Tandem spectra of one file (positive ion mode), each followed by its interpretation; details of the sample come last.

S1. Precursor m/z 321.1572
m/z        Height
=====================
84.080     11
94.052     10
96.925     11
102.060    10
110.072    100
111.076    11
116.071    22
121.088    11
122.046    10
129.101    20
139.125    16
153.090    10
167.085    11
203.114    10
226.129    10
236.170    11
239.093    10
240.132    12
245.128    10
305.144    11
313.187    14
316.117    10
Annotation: Low-mass fragments fit 116.071 C5H10NO2+, 84.080 C5H10N+. No confident formula. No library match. Eluted at 124 s.

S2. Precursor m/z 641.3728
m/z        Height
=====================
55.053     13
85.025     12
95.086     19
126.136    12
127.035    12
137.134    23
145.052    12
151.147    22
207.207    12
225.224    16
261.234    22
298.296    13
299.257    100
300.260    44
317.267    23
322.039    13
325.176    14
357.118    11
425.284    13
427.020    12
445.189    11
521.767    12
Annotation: Best ion formula, uncertain: C30H57O14+. This spectrum alone may not be enough to confirm it. Eluted at 378 s.

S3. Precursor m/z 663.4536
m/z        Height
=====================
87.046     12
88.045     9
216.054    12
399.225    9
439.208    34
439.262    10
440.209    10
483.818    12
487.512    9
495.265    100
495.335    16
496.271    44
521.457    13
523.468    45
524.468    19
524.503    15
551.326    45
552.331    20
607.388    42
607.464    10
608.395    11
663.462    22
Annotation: C42H64O4P+; most likely C42H63O4P as [M+H]+. No structure assigned. Likely class: Organic phosphoric acids and derivatives. Eluted at 467 s.
Peak formulas, by exact mass: 607.388 = C38H56O4P+ (C4H8 lost); 551.326 = C34H48O4P+ (C8H16 lost); 495.265 = C30H40O4P+ (C12H24 lost)
Structure candidates for C42H63O4P [M+H]+, most likely first: Tris(2,4-di-tert-butylphenyl)phosphate, CC(C)(C)c1ccc(OP(=O)(Oc2ccc(C(C)(C)C)cc2C(C)(C)C)Oc2ccc(C(C)(C)C)cc2C(C)(C)C)c(C(C)(C)C)c1, p=21%; tris(2,6-ditert-butylphenyl) phosphate, CC(C)(C)c1cccc(C(C)(C)C)c1OP(=O)(Oc1c(C(C)(C)C)cccc1C(C)(C)C)Oc1c(C(C)(C)C)cccc1C(C)(C)C, p=6%; none of these, p=73%

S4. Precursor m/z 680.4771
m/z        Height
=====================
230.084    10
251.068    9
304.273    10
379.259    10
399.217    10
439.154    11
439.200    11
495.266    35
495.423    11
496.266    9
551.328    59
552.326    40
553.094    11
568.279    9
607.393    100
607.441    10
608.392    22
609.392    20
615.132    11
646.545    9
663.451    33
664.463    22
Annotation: Best ion formula, uncertain: C42H67NO4P+. Eluted at 489 s.
Peak formulas, by exact mass: 663.451 = C42H64O4P+ (NH3 lost); 607.393 = C38H56O4P+ (C4H11N lost); 552.326 = C33H47NO4P+ (C9H20 lost); 551.328 = C34H48O4P+ (C8H19N lost); 495.266 = C30H40O4P+ (C12H27N lost); 439.200 = C26H32O4P+

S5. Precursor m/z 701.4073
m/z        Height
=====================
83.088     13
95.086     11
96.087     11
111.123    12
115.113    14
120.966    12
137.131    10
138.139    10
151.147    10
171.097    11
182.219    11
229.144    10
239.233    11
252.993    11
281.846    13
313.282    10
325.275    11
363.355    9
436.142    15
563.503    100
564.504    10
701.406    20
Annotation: Low-mass fragments fit 95.086 C7H11+. No confident formula. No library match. Eluted at 522 s.

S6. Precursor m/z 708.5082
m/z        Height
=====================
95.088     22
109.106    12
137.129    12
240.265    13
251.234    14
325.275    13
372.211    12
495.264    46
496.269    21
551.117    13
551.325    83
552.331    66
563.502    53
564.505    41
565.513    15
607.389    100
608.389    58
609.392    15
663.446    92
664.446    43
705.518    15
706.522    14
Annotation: Precursor loses C2H7N to 663.446. No confident formula. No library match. Eluted at 579 s.

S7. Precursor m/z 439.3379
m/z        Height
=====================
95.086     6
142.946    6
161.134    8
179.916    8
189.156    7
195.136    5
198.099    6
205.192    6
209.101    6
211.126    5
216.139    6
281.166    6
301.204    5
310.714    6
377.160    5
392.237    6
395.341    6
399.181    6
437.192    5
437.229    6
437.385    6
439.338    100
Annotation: Best ion formula, uncertain: C24H48NaO5+. This ion alone may not settle the call. Eluted at 582 s.

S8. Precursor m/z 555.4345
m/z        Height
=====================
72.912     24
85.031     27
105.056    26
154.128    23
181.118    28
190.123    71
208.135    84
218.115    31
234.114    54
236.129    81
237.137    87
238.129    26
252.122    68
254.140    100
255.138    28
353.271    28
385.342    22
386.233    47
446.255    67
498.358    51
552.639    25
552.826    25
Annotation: Best ion formula, uncertain: C31H59N2O6+. This ion alone may not settle the call. Eluted at 584 s.

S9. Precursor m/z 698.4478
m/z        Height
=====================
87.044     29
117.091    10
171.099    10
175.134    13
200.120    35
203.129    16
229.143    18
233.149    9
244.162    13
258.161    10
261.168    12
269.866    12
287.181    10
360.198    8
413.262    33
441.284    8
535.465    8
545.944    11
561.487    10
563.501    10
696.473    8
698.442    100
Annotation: Low-mass fragments fit 87.044 C4H7O2+. No confident formula. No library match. Eluted at 592 s.

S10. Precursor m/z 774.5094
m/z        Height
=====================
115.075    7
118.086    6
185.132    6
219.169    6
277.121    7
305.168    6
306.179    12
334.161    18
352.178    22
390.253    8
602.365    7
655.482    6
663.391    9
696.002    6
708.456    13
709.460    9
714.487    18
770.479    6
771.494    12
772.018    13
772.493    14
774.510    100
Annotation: Precursor loses C2H4O2 to 714.487. Low-mass fragments fit 118.086 C5H12NO2+. No confident formula. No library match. Eluted at 615 s.

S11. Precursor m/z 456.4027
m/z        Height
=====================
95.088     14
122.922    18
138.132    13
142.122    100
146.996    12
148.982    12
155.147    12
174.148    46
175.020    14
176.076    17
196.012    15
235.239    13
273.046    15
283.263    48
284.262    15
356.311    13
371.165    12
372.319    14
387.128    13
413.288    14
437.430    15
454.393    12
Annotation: Best ion formula, uncertain: C27H54NO4+. Some main peaks are unassigned, so the spectrum may be mixed. Eluted at 616 s.

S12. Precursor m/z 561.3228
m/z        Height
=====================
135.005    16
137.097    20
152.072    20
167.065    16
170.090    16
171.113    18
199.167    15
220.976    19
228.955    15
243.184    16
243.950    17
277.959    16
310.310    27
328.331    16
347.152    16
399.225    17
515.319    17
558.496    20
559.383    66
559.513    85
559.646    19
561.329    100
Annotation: Precursor loses CH2O2 to 515.319. Low-mass fragments fit 137.097 C9H13O+. No confident formula. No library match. Eluted at 670 s.

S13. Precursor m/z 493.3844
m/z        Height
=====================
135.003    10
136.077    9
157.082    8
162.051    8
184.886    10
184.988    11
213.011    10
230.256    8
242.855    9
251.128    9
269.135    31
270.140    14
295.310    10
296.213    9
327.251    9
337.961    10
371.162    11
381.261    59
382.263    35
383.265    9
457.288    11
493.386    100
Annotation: Best ion formula, uncertain: C28H54NaO5+. This scan alone may not settle the call. Eluted at 686 s.

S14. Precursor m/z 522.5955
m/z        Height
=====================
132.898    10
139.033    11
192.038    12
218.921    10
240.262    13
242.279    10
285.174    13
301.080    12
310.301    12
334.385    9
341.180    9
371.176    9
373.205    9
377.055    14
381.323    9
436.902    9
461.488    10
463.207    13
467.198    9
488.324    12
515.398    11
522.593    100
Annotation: Best ion formula, uncertain: C36H76N+. This scan alone may not settle the call. Eluted at 771 s.

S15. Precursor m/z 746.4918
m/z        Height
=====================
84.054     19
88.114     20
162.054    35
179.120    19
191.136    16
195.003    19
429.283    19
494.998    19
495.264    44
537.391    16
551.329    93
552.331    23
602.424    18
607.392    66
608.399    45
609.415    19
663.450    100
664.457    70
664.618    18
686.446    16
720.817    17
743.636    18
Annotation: Low-mass fragments fit 84.054 C3H6N3+. No confident formula. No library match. Eluted at 785 s.

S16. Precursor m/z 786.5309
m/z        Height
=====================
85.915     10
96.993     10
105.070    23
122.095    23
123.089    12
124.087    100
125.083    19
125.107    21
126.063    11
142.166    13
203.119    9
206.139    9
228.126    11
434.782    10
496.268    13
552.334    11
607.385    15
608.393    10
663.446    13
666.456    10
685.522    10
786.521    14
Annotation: Low-mass fragments fit 125.107 C7H13N2+, 105.070 C8H9+. No confident formula. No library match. Eluted at 786 s.

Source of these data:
Organism: Escherichia coli
Mass spectrometer: maXis
Study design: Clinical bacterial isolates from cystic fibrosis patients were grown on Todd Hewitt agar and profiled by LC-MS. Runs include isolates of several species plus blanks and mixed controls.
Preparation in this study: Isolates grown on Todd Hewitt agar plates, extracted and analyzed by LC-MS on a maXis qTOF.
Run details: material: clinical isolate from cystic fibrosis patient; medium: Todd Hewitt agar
Data set: CF Strains Todd Hewitt Agar
